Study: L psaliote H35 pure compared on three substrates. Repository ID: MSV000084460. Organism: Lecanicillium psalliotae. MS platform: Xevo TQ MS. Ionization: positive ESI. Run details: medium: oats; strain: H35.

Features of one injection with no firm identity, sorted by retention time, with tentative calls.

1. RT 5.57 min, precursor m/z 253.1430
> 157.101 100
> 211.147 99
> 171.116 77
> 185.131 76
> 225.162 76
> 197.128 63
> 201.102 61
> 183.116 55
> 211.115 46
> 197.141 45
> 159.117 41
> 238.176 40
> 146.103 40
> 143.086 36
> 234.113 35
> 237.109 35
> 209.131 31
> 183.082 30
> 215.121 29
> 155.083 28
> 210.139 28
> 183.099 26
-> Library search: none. No confident formula. Fragments with one fitting formula: 159.117 C12H15+.

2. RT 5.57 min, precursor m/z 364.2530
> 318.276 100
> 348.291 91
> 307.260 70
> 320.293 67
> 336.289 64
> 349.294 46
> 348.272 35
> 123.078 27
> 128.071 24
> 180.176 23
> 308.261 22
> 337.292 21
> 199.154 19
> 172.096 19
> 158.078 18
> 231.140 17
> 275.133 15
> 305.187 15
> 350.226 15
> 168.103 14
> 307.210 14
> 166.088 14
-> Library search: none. No confident formula. Fragments with one fitting formula: 128.071 C6H10NO2+.

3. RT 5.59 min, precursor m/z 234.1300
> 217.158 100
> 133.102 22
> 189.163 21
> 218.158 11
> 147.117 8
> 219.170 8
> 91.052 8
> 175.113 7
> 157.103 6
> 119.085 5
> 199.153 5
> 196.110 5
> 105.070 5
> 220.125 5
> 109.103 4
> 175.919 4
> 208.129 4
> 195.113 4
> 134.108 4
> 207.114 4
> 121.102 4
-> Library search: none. No confident formula. Fragments with one fitting formula: 147.117 C11H15+, 133.102 C10H13+, 105.070 C8H9+.
